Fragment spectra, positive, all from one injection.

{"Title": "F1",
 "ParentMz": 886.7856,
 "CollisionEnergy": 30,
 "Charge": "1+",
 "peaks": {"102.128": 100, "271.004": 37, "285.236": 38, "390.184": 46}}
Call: Composition C56H104NO6+; not identified further. tR 20.0 min.

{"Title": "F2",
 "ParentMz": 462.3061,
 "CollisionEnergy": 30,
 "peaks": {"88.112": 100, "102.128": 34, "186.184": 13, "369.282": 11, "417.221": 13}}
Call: Fragments with one fitting formula: 102.128 C6H16N+, 88.112 C5H14N+. tR 20.0 min.

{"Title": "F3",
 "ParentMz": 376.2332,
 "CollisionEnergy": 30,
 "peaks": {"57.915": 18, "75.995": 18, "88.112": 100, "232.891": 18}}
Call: Ion formula probably C18H34NO7+. A better scan would help confirm this. The spectrum may be mixed. tR 20.1 min.
Fragment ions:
88.112 C5H14N+

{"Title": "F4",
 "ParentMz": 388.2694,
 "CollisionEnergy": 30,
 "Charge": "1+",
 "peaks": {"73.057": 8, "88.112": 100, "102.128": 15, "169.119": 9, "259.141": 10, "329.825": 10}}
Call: Ion formula probably C20H38NO6+. A better scan would help confirm this. tR 20.0 min.
Fragment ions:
88.112 C5H14N+
102.128 C6H16N+

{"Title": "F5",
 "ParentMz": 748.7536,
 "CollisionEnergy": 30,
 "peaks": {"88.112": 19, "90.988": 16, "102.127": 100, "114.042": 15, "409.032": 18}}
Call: Ion formula probably C49H98NO3+. tR 20.0 min.
Fragment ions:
88.112 C5H14N+
102.127 C6H16N+

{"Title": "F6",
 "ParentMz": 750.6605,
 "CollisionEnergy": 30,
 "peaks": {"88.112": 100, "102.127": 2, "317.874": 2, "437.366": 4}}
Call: Ion formula probably C46H88NO6+. The spectrum may be mixed. tR 20.1 min.

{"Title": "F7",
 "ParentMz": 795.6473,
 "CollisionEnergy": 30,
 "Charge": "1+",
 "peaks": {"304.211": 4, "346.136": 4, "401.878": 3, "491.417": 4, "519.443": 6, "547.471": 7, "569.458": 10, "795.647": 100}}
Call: Composition C49H88NaO6+; not identified further. A better scan would help confirm this. tR 20.1 min.

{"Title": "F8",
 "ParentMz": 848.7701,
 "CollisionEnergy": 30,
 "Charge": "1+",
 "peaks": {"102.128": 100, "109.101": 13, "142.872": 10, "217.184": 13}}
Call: Ion formula probably C53H102NO6+. tR 20.1 min.
Fragment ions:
109.101 C8H13+

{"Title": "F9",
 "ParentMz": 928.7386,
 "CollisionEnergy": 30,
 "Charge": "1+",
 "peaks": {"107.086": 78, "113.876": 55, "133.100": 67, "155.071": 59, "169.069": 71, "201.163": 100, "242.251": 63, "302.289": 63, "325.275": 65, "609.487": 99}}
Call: C60H98NO6+; most likely C60H94O6 as [M+NH4]+. No structure assigned. tR 20.1 min.

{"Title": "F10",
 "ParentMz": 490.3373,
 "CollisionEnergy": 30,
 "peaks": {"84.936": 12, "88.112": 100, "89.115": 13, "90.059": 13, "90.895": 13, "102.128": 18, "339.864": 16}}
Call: Fragments with one fitting formula: 102.128 C6H16N+, 88.112 C5H14N+. Tentative formulas, best first: C25H48NO8+ (score 0.34, explains 44%). The spectrum may be mixed. tR 20.0 min.

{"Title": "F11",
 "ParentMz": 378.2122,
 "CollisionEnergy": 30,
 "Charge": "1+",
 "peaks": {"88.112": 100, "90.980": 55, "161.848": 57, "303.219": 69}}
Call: Ion formula probably C17H32NO8+. A better scan would help confirm this. tR 20.0 min.

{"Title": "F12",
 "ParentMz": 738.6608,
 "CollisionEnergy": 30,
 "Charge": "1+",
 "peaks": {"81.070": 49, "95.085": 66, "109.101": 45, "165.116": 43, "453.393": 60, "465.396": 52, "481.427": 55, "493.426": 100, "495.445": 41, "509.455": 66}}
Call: Ion formula probably C45H88NO6+. tR 20.1 min.

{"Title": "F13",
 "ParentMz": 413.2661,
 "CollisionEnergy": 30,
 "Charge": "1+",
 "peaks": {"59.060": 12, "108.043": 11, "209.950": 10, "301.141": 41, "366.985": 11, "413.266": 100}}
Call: Composition C24H38NaO4+; not identified further. A better scan would help confirm this. tR 20.0 min.

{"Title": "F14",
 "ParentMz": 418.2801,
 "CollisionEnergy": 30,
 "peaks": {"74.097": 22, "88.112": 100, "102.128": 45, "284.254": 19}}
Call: Ion formula probably C21H40NO7+. A better scan would help confirm this. The spectrum may be mixed. tR 20.1 min.
Fragment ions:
74.097 C4H12N+
88.112 C5H14N+
102.128 C6H16N+

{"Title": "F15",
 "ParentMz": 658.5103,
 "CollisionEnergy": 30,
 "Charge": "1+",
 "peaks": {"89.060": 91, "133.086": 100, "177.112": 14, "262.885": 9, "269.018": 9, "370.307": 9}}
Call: C33H72NO11+; most likely C33H68O11 as [M+NH4]+. No structure assigned. tR 20.0 min.
Fragment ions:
89.060 C4H9O2+
133.086 C6H13O3+
177.112 C8H17O4+
Chance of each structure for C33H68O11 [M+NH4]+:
C13-Alcohol-10-ethoxylate, CCCCCCCCCCCCCOCCOCCOCCOCCOCCOCCOCCOCCOCCOCCO, p=23%
CCCCCCCCCCCC(C)OCCOCCOCCOCCOCCOCCOCCOCCOCCOCCO, p=20%
CC(C)CCCCCCCCCCOCCOCCOCCOCCOCCOCCOCCOCCOCCOCCO, p=5%
other, p=52%

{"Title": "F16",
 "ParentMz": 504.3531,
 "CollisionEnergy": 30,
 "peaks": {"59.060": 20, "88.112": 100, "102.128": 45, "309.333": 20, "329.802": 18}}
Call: Fragments with one fitting formula: 102.128 C6H16N+, 88.112 C5H14N+, 59.060 C2H7N2+. The spectrum may be mixed. tR 20.0 min.

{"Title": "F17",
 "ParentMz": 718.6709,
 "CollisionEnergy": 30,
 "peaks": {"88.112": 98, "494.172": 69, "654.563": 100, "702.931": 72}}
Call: Composition C46H88NO4+; not identified further. A better scan would help confirm this. Much of the strong signal is not assigned to this ion. tR 20.0 min.

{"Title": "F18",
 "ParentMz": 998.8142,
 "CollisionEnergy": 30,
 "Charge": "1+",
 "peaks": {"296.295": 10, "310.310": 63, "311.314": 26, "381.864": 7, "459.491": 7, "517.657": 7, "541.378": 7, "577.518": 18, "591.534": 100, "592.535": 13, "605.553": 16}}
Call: C58H113NO9P+; most likely C58H112NO9P as [M+H]+. No structure assigned. tR 20.1 min.
Fragment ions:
296.295 C19H38NO+
310.310 C20H40NO+
459.491 C33H63+
577.518 C37H69O4+
591.534 C38H71O4+
Chance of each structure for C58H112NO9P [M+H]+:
CCCCCCCCC=CCCCCCCCC(=O)OC(COC(=O)CCCCCCCCCCCCCCCC)COP(=O)(O)OCCNC(=O)CCCCCCCCCCCCCCCCC, p=11%
CCCCCCCCC=CCCCCCCCC(=O)OCC(COP(=O)(O)OCCNC(=O)CCCCCCCCCCCCCCCCC)OC(=O)CCCCCCCCCCCCCCCC, p=8%
other, p=81%

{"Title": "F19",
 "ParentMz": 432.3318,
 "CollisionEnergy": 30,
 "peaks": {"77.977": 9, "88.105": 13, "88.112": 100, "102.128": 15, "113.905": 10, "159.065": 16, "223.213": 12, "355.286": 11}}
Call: Ion formula probably C23H46NO6+. This spectrum alone may not be enough to confirm it. The spectrum may be mixed. tR 20.1 min.
Fragment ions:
159.065 C7H11O4+

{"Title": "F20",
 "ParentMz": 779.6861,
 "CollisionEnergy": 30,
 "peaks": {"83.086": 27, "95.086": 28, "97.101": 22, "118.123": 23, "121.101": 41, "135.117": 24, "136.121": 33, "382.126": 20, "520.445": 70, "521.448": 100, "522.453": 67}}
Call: Ion formula probably C47H91N2O6+. Another ion of the same compound would help confirm this. tR 20.0 min.
Fragment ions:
83.086 C6H11+
95.086 C7H11+
97.101 C7H13+
118.123 C6H16NO+
121.101 C9H13+
135.117 C10H15+

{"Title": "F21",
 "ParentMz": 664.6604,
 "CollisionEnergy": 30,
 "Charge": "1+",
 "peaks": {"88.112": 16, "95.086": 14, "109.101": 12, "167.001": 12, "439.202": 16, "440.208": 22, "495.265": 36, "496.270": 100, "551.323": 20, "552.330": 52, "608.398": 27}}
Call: Ion formula probably C43H86NO3+. Much of the strong signal is not assigned to this ion. tR 20.1 min.

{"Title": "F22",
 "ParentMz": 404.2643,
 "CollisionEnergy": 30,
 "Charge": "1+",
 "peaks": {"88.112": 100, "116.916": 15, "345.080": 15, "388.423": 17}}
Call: Ion formula probably C20H38NO7+. A better scan would help confirm this. tR 20.0 min.
Fragment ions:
88.112 C5H14N+

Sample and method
Organism or sample type: Caenorhabditis elegans
Acquired on: Thermo Orbitrap ID-X Tribrid
Sample: material: whole worms (day 1 adults); medium: NGM plates with OP50, 51 mM NaCl; genotype: osm-8(dr170) mutant; method: positive mode lipidomics, C18; time: day 1 adult; chromatography: Reversed phase; Thermo Accucore Vanquish C18+ UHPLC (100 x 2.1mm, 1.5um)
Project: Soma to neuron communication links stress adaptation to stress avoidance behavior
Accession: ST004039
